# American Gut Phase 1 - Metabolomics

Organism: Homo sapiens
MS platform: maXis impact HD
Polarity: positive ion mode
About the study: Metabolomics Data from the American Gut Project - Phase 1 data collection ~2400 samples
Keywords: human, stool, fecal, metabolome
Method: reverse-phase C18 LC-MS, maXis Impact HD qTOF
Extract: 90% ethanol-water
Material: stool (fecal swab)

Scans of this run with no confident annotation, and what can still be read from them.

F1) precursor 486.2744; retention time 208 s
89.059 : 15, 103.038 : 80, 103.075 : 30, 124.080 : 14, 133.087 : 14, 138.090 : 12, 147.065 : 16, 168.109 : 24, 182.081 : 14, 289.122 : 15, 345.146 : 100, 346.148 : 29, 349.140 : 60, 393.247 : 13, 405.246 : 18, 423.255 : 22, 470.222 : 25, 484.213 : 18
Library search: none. No confident formula. Low-mass fragments fit 147.065 C6H11O4+, 103.038 C4H7O3+, 89.059 C4H9O2+.

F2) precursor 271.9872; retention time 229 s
137.023 : 100 "C7H5O3+", 138.027 : 5, 161.950 : 2, 271.987 : 57 "C11H8Cl2NO3+ precursor"
Best ion formula, uncertain: C11H8Cl2NO3+.

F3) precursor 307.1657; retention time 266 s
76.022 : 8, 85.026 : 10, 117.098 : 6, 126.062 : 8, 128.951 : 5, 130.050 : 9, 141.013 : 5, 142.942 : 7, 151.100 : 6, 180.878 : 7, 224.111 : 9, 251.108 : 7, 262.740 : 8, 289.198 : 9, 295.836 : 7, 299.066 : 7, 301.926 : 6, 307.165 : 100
Best ion formula, uncertain: C19H24NaO2+. This ion alone may not settle the call.
